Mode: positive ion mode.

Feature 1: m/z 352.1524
120.0808 <1.00>,
102.0559 <0.34> (C4H8NO2+),
141.0658 <0.33> (C6H9N2O2+),
166.0869 <0.33> (C9H12NO2+),
136.0749 <0.24>,
124.0398 <0.20> (C6H6NO2+),
110.0716 <0.18> (C5H8N3+),
129.1024 <0.17> (C6H13N2O+),
143.1191 <0.17> (C7H15N2O+),
159.0770 <0.16> (C6H11N2O3+),
103.0550 <0.16> (C8H7+),
309.1878 <0.14>,
84.0818 <0.13> (C5H10N+),
121.0828 <0.12>,
165.0560 <0.11>,
86.0966 <0.10> (C5H12N+),
128.0707 <0.10> (C6H10NO2+),
235.1104 <0.09>
Interpretation: Best ion formula, uncertain: C16H22N3O6+. The call may need more than this one scan. RT = 82 s.
Ranked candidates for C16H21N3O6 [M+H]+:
  Phe-Glu-Gly, NC(Cc1ccccc1)C(=O)NC(CCC(=O)O)C(=O)NCC(=O)O 0.34
  not listed 0.66

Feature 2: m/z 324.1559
120.0810 <1.00>,
129.1020 <0.34> (C6H13N2O+),
84.0814 <0.28> (C5H10N+),
177.1038 <0.21>,
86.0962 <0.19> (C5H12N+),
207.1133 <0.17> (C11H15N2O2+),
110.0709 <0.16> (C5H8N3+),
144.0828 <0.15>,
136.0752 <0.14> (C8H10NO+),
175.1200 <0.13>,
166.0884 <0.12>,
116.0685 <0.12>,
162.0884 <0.10> (C5H12N3O3+),
72.0811 <0.09> (C4H10N+),
121.0832 <0.09>,
138.0929 <0.09>,
322.1678 <0.09>,
84.0453 <0.09> (C4H6NO+)
Interpretation: Best ion formula, uncertain: C15H22N3O5+. RT = 69 s.
Ranked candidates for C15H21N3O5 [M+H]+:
  Ser-Ala-Phe, CC(NC(=O)C(N)CO)C(=O)NC(Cc1ccccc1)C(=O)O 0.10
  Gly-Phe-Thr, CC(O)C(NC(=O)C(Cc1ccccc1)NC(=O)CN)C(=O)O 0.08
  Ser-Phe-Ala, CC(NC(=O)C(Cc1ccccc1)NC(=O)C(N)CO)C(=O)O 0.06
  Ala-Ser-Phe, CC(N)C(=O)NC(CO)C(=O)NC(Cc1ccccc1)C(=O)O 0.06
  Ala-Phe-Ser, CC(N)C(=O)NC(Cc1ccccc1)C(=O)NC(CO)C(=O)O 0.05
  not listed 0.65

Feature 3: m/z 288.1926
143.1189 <1.00> (C7H15N2O+),
84.0810 <0.45> (C5H10N+),
72.0815 <0.38> (C4H10N+),
130.0861 <0.37> (C6H12NO2+),
86.0977 <0.25>,
140.1060 <0.23>,
116.0697 <0.22>,
129.1036 <0.22>,
120.0801 <0.15>,
136.0742 <0.14>,
132.1020 <0.13> (C6H14NO2+),
171.1139 <0.12> (C8H15N2O2+),
142.1229 <0.12> (C8H16NO+),
123.0417 <0.11>,
84.0457 <0.11>,
110.0727 <0.11>,
70.0668 <0.10>,
132.0797 <0.10>
Interpretation: Best ion formula, uncertain: C13H26N3O4+. RT = 62 s.
Ranked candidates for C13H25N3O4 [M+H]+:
  Gly-Ile-Val, CCC(C)C(NC(=O)CN)C(=O)NC(C(=O)O)C(C)C 0.14
  Gly-Leu-Val, CC(C)CC(NC(=O)CN)C(=O)NC(C(=O)O)C(C)C 0.08
  Ala-Val-Val, CC(N)C(=O)NC(C(=O)NC(C(=O)O)C(C)C)C(C)C 0.05
  Gly-Val-Ile, CCC(C)C(NC(=O)C(NC(=O)CN)C(C)C)C(=O)O 0.03
  not listed 0.70

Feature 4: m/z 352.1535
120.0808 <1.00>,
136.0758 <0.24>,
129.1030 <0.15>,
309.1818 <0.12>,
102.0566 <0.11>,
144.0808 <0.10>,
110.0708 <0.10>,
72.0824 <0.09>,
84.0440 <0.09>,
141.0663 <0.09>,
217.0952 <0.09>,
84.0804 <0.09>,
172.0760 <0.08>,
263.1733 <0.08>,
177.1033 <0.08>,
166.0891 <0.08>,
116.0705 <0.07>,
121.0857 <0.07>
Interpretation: Low-mass fragments fit 144.0808 C10H10N+, 141.0663 C6H9N2O2+, 136.0758 C8H10NO+, 129.1030 C6H13N2O+, 116.0705 C5H10NO2+, 110.0708 C5H8N3+, 84.0804 C5H10N+, 84.0440 C4H6NO+. Commonly read as 136.0758 (tyrosine immonium), though other structures fit. RT = 71 s

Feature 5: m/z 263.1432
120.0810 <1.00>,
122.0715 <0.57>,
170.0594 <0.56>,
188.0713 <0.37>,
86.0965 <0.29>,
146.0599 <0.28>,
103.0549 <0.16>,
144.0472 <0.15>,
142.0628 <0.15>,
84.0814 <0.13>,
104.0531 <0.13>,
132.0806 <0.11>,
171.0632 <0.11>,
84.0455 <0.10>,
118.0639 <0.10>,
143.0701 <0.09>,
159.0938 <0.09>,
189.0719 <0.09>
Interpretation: Low-mass fragments fit 103.0549 C8H7+, 86.0965 C5H12N+, 84.0814 C5H10N+. Commonly read as 86.0965 (leucine or isoleucine immonium), though other structures fit. RT = 84 s

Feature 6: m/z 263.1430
86.0963 <1.00> (C5H12N+),
144.0473 <0.45> (C6H10NOS+),
122.0705 <0.38>,
84.0441 <0.35> (C4H6NO+),
120.0815 <0.27>,
207.0665 <0.20>,
110.0704 <0.20>,
170.0607 <0.19>,
159.0904 <0.16>,
136.0758 <0.16> (C8H10NO+),
144.0816 <0.15> (C10H10N+),
70.0655 <0.15> (C4H8N+),
130.0648 <0.14> (C9H8N+),
84.0812 <0.13> (C5H10N+),
150.0583 <0.13> (C5H12NO2S+),
81.0456 <0.11> (C4H5N2+),
263.1400 <0.11> (precursor),
202.0870 <0.11>
Interpretation: Best ion formula, uncertain: C11H23N2O3S+. The call may need more than this one scan. RT = 68 s.
Ranked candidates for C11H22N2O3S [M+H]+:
  Leu-met, CSCCC(NC(=O)C(N)CC(C)C)C(=O)O 0.23
  H-Ile-Met-OH, CCC(C)C(N)C(=O)NC(CCSC)C(=O)O 0.04
  not listed 0.73

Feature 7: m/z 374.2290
86.0971 <1.00> (C5H12N+),
129.1026 <0.32> (C6H13N2O+),
130.0498 <0.29> (C5H8NO3+),
144.0810 <0.29> (C10H10N+),
199.1803 <0.28> (C11H23N2O+),
372.1997 <0.22>,
84.0801 <0.18> (C5H10N+),
141.0664 <0.17> (C6H9N2O2+),
261.1470 <0.17> (C14H19N3O2+•),
102.0543 <0.16> (C4H8NO2+),
136.0763 <0.16> (C8H10NO+),
148.0595 <0.14>,
159.0862 <0.13>,
153.0662 <0.12> (C7H9N2O2+),
110.0715 <0.12> (C5H8N3+),
189.1257 <0.12> (C11H15N3+•),
120.0801 <0.12>,
87.1001 <0.11>
Interpretation: Best ion formula, uncertain: C17H32N3O6+. RT = 78 s.
Ranked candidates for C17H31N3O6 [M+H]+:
  Leu-Leu-Glu, CC(C)CC(N)C(=O)NC(CC(C)C)C(=O)NC(CCC(=O)O)C(=O)O 0.20
  Ile-Ile-Glu, CCC(C)C(N)C(=O)NC(C(=O)NC(CCC(=O)O)C(=O)O)C(C)CC 0.08
  Leu-Ile-Glu, CCC(C)C(NC(=O)C(N)CC(C)C)C(=O)NC(CCC(=O)O)C(=O)O 0.06
  Ile-Leu-Glu, CCC(C)C(N)C(=O)NC(CC(C)C)C(=O)NC(CCC(=O)O)C(=O)O 0.04
  not listed 0.62

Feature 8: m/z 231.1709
86.0968 <1.00> (C5H12N+),
116.0707 <0.90> (C5H10NO2+),
72.0820 <0.41>,
70.0660 <0.33> (C4H8N+),
117.0730 <0.06>,
132.1032 <0.06>,
87.0997 <0.06>
Interpretation: [M+H]+ of C11H22N2O3; a weak lead is H-Ile-Val-OH, CCC(C)C(N)C(=O)NC(C(=O)O)C(C)C or something close to it. Likely class: Carboxylic acids and derivatives. RT = 63 s.
Ranked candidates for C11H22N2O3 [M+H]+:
  H-Ile-Val-OH, CCC(C)C(N)C(=O)NC(C(=O)O)C(C)C 0.11
  Leucylvaline, CC(C)CC(N)C(=O)NC(C(=O)O)C(C)C 0.09
  not listed 0.80

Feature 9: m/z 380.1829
120.0812 <1.00>,
136.0757 <0.35> (C8H10NO+),
166.0869 <0.16> (C9H12NO2+),
72.0816 <0.16> (C4H10N+),
110.0702 <0.15>,
129.1022 <0.14> (C6H13N2O+),
219.1511 <0.14>,
102.0549 <0.13> (C4H8NO2+),
189.0868 <0.13> (C7H13N2O4+),
130.0858 <0.12> (C6H12NO2+),
121.0855 <0.11>,
378.1111 <0.11>,
173.1280 <0.11> (C8H17N2O2+),
237.1257 <0.10> (C15H15N3+•),
213.0860 <0.09>,
116.0699 <0.09> (C5H10NO2+),
171.0781 <0.09>,
137.0789 <0.08>
Interpretation: Likely formula C18H25N3O6 ([M+H]+, ion C18H26N3O6+). RT = 80 s.
Ranked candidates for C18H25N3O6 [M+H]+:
  Val-Phe-Asp, CC(C)C(N)C(=O)NC(Cc1ccccc1)C(=O)NC(CC(=O)O)C(=O)O 0.20
  not listed 0.80

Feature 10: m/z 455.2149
223.0719 <1.00> (C10H11N2O4+),
195.0768 <0.73> (C9H11N2O3+),
116.0712 <0.27> (C5H10NO2+),
224.0747 <0.16>,
136.0766 <0.12> (C8H10NO+),
84.0823 <0.10>,
229.1564 <0.10>,
120.0812 <0.09>,
110.0710 <0.08> (C5H8N3+),
196.0799 <0.07>,
86.0974 <0.07> (C5H12N+),
322.1427 <0.06>,
294.1443 <0.05> (C14H20N3O4+),
179.0801 <0.05>,
156.0811 <0.05> (C11H10N+),
129.1019 <0.05> (C6H13N2O+),
226.1147 <0.05>,
244.1276 <0.05>
Interpretation: Best ion formula, uncertain: C20H31N4O8+. The call may need more than this one scan. RT = 75 s

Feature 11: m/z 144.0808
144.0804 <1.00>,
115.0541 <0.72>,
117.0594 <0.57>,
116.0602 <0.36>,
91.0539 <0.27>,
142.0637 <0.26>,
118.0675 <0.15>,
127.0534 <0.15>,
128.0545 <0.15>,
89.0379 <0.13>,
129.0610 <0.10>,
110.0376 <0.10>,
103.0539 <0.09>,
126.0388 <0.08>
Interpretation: Best ion formula, uncertain: C10H10N+. A better scan would help confirm this. RT = 73 s

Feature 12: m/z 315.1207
136.0753 <1.00> (C8H10NO+),
173.1288 <0.62>,
265.0819 <0.54> (C12H13N2O5+),
86.0965 <0.54> (C5H12N+),
141.0661 <0.46> (C6H9N2O2+),
116.0702 <0.40> (C5H10NO2+),
102.0563 <0.33>,
84.0443 <0.32> (C4H6NO+),
84.0814 <0.32> (C5H10N+),
159.0769 <0.31> (C6H11N2O3+),
239.1041 <0.26> (C11H15N2O4+),
132.1023 <0.24> (C6H14NO2+),
191.0811 <0.22> (C10H11N2O2+),
149.0636 <0.22>,
110.0713 <0.21>,
137.0723 <0.21>,
211.0732 <0.21>,
161.0730 <0.20>
Interpretation: Likely formula C13H18N2O7 ([M+H]+, ion C13H19N2O7+). A better scan would help confirm this. RT = 56 s

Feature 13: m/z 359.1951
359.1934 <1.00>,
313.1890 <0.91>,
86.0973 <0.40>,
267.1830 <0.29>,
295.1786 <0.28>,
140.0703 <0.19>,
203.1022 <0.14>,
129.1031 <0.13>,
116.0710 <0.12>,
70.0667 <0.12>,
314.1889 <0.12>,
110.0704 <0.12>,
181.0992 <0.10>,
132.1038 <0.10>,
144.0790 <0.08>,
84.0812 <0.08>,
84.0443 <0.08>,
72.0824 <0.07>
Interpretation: Neutral losses: CH2O2 to 313.1890, CH2O2 + H2O to 295.1786. Low-mass fragments fit 129.1031 C6H13N2O+, 116.0710 C5H10NO2+, 84.0812 C5H10N+, 84.0443 C4H6NO+. RT = 64 s

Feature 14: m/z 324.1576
120.0813 <1.00>,
180.1141 <0.48> (C9H14N3O+),
166.0860 <0.35> (C9H12NO2+),
233.0356 <0.34>,
129.1017 <0.31> (C6H13N2O+),
130.0870 <0.30> (C6H12NO2+),
225.1227 <0.27>,
84.0820 <0.26>,
131.0819 <0.24> (C5H11N2O2+),
198.1250 <0.21>,
110.0727 <0.20>,
261.0311 <0.19>,
125.0700 <0.19>,
175.1182 <0.19>,
246.0427 <0.19>,
243.1483 <0.16>,
207.1154 <0.15>,
136.0738 <0.15>
Interpretation: [M+H]+ of C15H21N3O5; a weak lead is Ser-Ala-Phe, CC(NC(=O)C(N)CO)C(=O)NC(Cc1ccccc1)C(=O)O or something close to it. RT = 80 s.
Ranked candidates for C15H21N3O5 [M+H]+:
  Ser-Ala-Phe, CC(NC(=O)C(N)CO)C(=O)NC(Cc1ccccc1)C(=O)O 0.07
  Ala-Ser-Phe, CC(N)C(=O)NC(CO)C(=O)NC(Cc1ccccc1)C(=O)O 0.05
  not listed 0.88

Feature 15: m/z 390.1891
102.0553 <1.00> (C4H8NO2+),
84.0448 <0.65> (C4H6NO+),
132.1019 <0.61> (C6H14NO2+),
231.0974 <0.60> (C9H15N2O5+),
195.0769 <0.53> (C9H11N2O3+),
167.0814 <0.45> (C8H11N2O2+),
86.0974 <0.45> (C5H12N+),
243.1354 <0.43> (C11H19N2O4+),
197.1282 <0.38> (C10H17N2O2+),
129.0649 <0.27>,
173.0929 <0.21> (C7H13N2O3+),
213.0863 <0.20>,
144.0822 <0.19>,
187.0709 <0.17> (C7H11N2O4+),
159.0852 <0.16>,
136.0751 <0.16> (C8H10NO+),
84.0798 <0.15>,
110.0707 <0.13> (C5H8N3+)
Interpretation: [M+H]+ of C16H27N3O8; a weak lead is Glu-Glu-Ile, CCC(C)C(NC(=O)C(CCC(=O)O)NC(=O)C(N)CCC(=O)O)C(=O)O or something close to it. RT = 73 s.
Ranked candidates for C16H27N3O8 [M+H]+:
  Glu-Glu-Leu, CC(C)CC(NC(=O)C(CCC(=O)O)NC(=O)C(N)CCC(=O)O)C(=O)O 0.30
  Glu-Glu-Ile, CCC(C)C(NC(=O)C(CCC(=O)O)NC(=O)C(N)CCC(=O)O)C(=O)O 0.08
  not listed 0.62

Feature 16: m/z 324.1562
120.0807 <1.00>,
84.0812 <0.19> (C5H10N+),
129.1006 <0.19>,
207.1149 <0.17>,
110.0710 <0.17> (C5H8N3+),
136.0768 <0.14> (C8H10NO+),
86.0963 <0.12> (C5H12N+),
180.1140 <0.09> (C9H14N3O+),
144.0806 <0.08> (C10H10N+),
166.0627 <0.08>,
159.0949 <0.07>,
225.1238 <0.07> (C11H17N2O3+),
121.0848 <0.07>,
166.0867 <0.07> (C9H12NO2+),
84.0449 <0.06> (C4H6NO+),
156.0758 <0.06>,
164.0723 <0.06>,
261.1183 <0.06>
Interpretation: Best ion formula, uncertain: C15H22N3O5+. RT = 66 s.
Ranked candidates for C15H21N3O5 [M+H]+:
  Ser-Ala-Phe, CC(NC(=O)C(N)CO)C(=O)NC(Cc1ccccc1)C(=O)O 0.14
  Phe-Ser-Ala, CC(NC(=O)C(CO)NC(=O)C(N)Cc1ccccc1)C(=O)O 0.07
  Ala-Ser-Phe, CC(N)C(=O)NC(CO)C(=O)NC(Cc1ccccc1)C(=O)O 0.06
  Ala-Phe-Ser, CC(N)C(=O)NC(Cc1ccccc1)C(=O)NC(CO)C(=O)O 0.05
  Ser-Phe-Ala, CC(NC(=O)C(Cc1ccccc1)NC(=O)C(N)CO)C(=O)O 0.05
  not listed 0.63

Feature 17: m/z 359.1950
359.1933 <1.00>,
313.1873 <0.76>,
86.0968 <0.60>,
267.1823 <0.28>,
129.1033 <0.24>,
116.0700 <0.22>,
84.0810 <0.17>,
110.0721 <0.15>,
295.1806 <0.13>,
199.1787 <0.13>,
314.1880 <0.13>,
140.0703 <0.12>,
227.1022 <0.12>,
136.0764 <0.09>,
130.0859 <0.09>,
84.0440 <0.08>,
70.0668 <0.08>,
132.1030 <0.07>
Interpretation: Low-mass fragments fit 136.0764 C8H10NO+, 86.0968 C5H12N+, 84.0810 C5H10N+, 84.0440 C4H6NO+. Commonly read as 86.0968 (leucine or isoleucine immonium), 84.0810 (lysine or pipecolate immonium), though other structures fit. Ranked ion formulas (unconfirmed): C15H27N4O6+ (66% of fragment height). RT = 61 s

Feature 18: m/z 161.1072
144.0807 <1.00> (C10H10N+),
143.0725 <0.35> (C10H9N+•),
117.0679 <0.20>,
115.0541 <0.20> (C9H7+),
144.0445 <0.16>,
145.0844 <0.12>,
155.0616 <0.10>,
116.0501 <0.09> (C8H6N+),
142.0657 <0.06>,
91.0541 <0.05> (C7H7+)
Interpretation: [M+H]+ of C10H12N2, probably Tryptamine, NCCc1c[nH]c2ccccc12. Likely class: Indoles and derivatives. RT = 76 s.
Ranked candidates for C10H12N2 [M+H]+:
  Tryptamine, NCCc1c[nH]c2ccccc12 0.82
  not listed 0.18

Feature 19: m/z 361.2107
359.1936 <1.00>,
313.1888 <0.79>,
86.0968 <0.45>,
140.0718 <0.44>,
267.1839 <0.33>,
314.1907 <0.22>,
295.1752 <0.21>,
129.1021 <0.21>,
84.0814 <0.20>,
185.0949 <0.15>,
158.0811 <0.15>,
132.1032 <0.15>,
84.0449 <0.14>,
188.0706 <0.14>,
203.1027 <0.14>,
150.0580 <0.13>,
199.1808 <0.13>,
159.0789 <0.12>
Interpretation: Low-mass fragments fit 86.0968 C5H12N+, 84.0814 C5H10N+, 84.0449 C4H6NO+. Commonly read as 86.0968 (leucine or isoleucine immonium), 84.0814 (lysine or pipecolate immonium), though other structures fit. RT = 60 s

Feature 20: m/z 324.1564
120.0815 <1.00>,
84.0805 <0.27> (C5H10N+),
70.0669 <0.25>,
131.0818 <0.22> (C5H11N2O2+),
84.0452 <0.19> (C4H6NO+),
129.1042 <0.18>,
177.1039 <0.18>,
207.1133 <0.17> (C11H15N2O2+),
130.0873 <0.17> (C6H12NO2+),
225.1273 <0.16> (C14H15N3+•),
136.0762 <0.16> (C8H10NO+),
159.0793 <0.14> (C9H9N3+•),
175.1195 <0.13>,
125.0699 <0.13>,
72.0822 <0.13>,
144.0811 <0.12> (C10H10N+),
167.0870 <0.12>,
166.0855 <0.12>
Interpretation: Best ion formula, uncertain: C15H22N3O5+. RT = 73 s.
Ranked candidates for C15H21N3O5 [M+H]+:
  Ser-Ala-Phe, CC(NC(=O)C(N)CO)C(=O)NC(Cc1ccccc1)C(=O)O 0.22
  Ala-Ser-Phe, CC(N)C(=O)NC(CO)C(=O)NC(Cc1ccccc1)C(=O)O 0.07
  Gly-Thr-Phe, CC(O)C(NC(=O)CN)C(=O)NC(Cc1ccccc1)C(=O)O 0.06
  Thr-Gly-Phe, CC(O)C(N)C(=O)NCC(=O)NC(Cc1ccccc1)C(=O)O 0.06
  not listed 0.59

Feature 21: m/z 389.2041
84.0445 <1.00> (C4H6NO+),
102.0555 <0.92> (C4H8NO2+),
167.0838 <0.87>,
212.1033 <0.80> (C9H14N3O3+),
129.0664 <0.76> (C5H9N2O2+),
86.0970 <0.65> (C5H12N+),
243.1361 <0.64> (C14H17N3O+•),
197.1287 <0.60> (C10H17N2O2+),
195.0768 <0.56> (C9H11N2O3+),
188.0714 <0.55> (C11H10NO2+),
132.1024 <0.51> (C6H14NO2+),
129.1026 <0.48> (C6H13N2O+),
231.0991 <0.46>,
387.2740 <0.45>,
240.0988 <0.40> (C10H14N3O4+),
84.0817 <0.35> (C5H10N+),
211.1576 <0.35>,
213.0893 <0.35> (C12H11N3O+•)
Interpretation: [M+H]+ of C16H28N4O7; a weak lead is Glu-Gln-Leu, CC(C)CC(NC(=O)C(CCC(N)=O)NC(=O)C(N)CCC(=O)O)C(=O)O or something close to it. RT = 55 s.
Ranked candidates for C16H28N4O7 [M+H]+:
  Glu-Gln-Leu, CC(C)CC(NC(=O)C(CCC(N)=O)NC(=O)C(N)CCC(=O)O)C(=O)O 0.18
  Gln-Glu-Ile, CCC(C)C(NC(=O)C(CCC(=O)O)NC(=O)C(N)CCC(N)=O)C(=O)O 0.06
  Gln-Glu-Leu, CC(C)CC(NC(=O)C(CCC(=O)O)NC(=O)C(N)CCC(N)=O)C(=O)O 0.05
  Glu-Gln-Ile, CCC(C)C(NC(=O)C(CCC(N)=O)NC(=O)C(N)CCC(=O)O)C(=O)O 0.04
  not listed 0.67

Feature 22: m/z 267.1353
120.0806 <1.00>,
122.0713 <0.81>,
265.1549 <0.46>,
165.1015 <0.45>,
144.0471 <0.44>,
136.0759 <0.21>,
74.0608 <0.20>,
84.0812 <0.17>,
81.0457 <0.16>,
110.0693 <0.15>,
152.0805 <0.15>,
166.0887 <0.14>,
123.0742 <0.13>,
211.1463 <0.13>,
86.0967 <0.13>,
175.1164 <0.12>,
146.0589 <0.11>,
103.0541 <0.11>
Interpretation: Ion formula C13H19N2O4+; adduct and structure open. A better scan would help confirm this. RT = 54 s

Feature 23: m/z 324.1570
120.0801 <1.00>,
86.0967 <0.21> (C5H12N+),
84.0812 <0.18> (C5H10N+),
129.1022 <0.17> (C6H13N2O+),
130.0855 <0.16>,
207.1098 <0.15>,
144.0820 <0.15> (C10H10N+),
131.0814 <0.14> (C5H11N2O2+),
175.1216 <0.14>,
322.1769 <0.13>,
110.0714 <0.12> (C5H8N3+),
166.0859 <0.12> (C9H12NO2+),
121.0840 <0.12>,
96.0458 <0.11>,
70.0661 <0.09> (C4H8N+),
220.1142 <0.09>,
84.0452 <0.09> (C4H6NO+),
136.0750 <0.08> (C8H10NO+)
Interpretation: [M+H]+ of C15H21N3O5; a weak lead is Ser-Ala-Phe, CC(NC(=O)C(N)CO)C(=O)NC(Cc1ccccc1)C(=O)O or something close to it. A better scan would help confirm this. RT = 72 s.
Ranked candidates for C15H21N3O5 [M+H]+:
  Ser-Ala-Phe, CC(NC(=O)C(N)CO)C(=O)NC(Cc1ccccc1)C(=O)O 0.11
  Ala-Ser-Phe, CC(N)C(=O)NC(CO)C(=O)NC(Cc1ccccc1)C(=O)O 0.05
  not listed 0.84

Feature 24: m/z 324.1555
120.0815 <1.00>,
129.1035 <0.37>,
180.1128 <0.35> (C9H14N3O+),
225.1223 <0.23>,
166.0868 <0.23> (C9H12NO2+),
84.0813 <0.22> (C5H10N+),
110.0703 <0.17>,
280.0002 <0.16>,
70.0659 <0.16> (C4H8N+),
86.0974 <0.14> (C5H12N+),
121.0822 <0.14>,
136.0743 <0.14>,
125.0707 <0.14> (C6H9N2O+),
246.0456 <0.13>,
198.1206 <0.12>,
131.0827 <0.12> (C5H11N2O2+),
243.1458 <0.12>,
260.0242 <0.11>
Interpretation: [M+H]+ of C15H21N3O5; a weak lead is Ser-Ala-Phe, CC(NC(=O)C(N)CO)C(=O)NC(Cc1ccccc1)C(=O)O or something close to it. A better scan would help confirm this. RT = 79 s.
Ranked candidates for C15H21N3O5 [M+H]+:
  Ser-Ala-Phe, CC(NC(=O)C(N)CO)C(=O)NC(Cc1ccccc1)C(=O)O 0.11
  Ala-Ser-Phe, CC(N)C(=O)NC(CO)C(=O)NC(Cc1ccccc1)C(=O)O 0.05
  not listed 0.84

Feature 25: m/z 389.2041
84.0448 <1.00> (C4H6NO+),
212.1040 <0.83> (C9H14N3O3+),
86.0967 <0.79> (C5H12N+),
197.1282 <0.78> (C10H17N2O2+),
132.1024 <0.67> (C6H14NO2+),
129.0659 <0.64> (C5H9N2O2+),
167.0813 <0.59> (C8H11N2O2+),
102.0552 <0.58> (C4H8NO2+),
387.2729 <0.53>,
188.0706 <0.52> (C11H10NO2+),
243.1331 <0.44>,
195.0781 <0.36>,
129.1020 <0.36> (C6H13N2O+),
84.0814 <0.32> (C5H10N+),
240.0964 <0.31>,
213.0886 <0.27>,
211.1553 <0.25> (C10H19N4O+),
201.1239 <0.24> (C9H17N2O3+)
Interpretation: [M+H]+ of C16H28N4O7; a weak lead is Glu-Gln-Leu, CC(C)CC(NC(=O)C(CCC(N)=O)NC(=O)C(N)CCC(=O)O)C(=O)O or something close to it. RT = 54 s.
Ranked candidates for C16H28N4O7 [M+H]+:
  Glu-Gln-Leu, CC(C)CC(NC(=O)C(CCC(N)=O)NC(=O)C(N)CCC(=O)O)C(=O)O 0.18
  Gln-Glu-Ile, CCC(C)C(NC(=O)C(CCC(=O)O)NC(=O)C(N)CCC(N)=O)C(=O)O 0.06
  Gln-Glu-Leu, CC(C)CC(NC(=O)C(CCC(=O)O)NC(=O)C(N)CCC(N)=O)C(=O)O 0.05
  Glu-Gln-Ile, CCC(C)C(NC(=O)C(CCC(N)=O)NC(=O)C(N)CCC(=O)O)C(=O)O 0.04
  not listed 0.67

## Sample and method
Sample origin: Homo sapiens
MS platform: maXis
Method: positive polarity, maXis Q-TOF
Material: homogenized human fecal material
Title: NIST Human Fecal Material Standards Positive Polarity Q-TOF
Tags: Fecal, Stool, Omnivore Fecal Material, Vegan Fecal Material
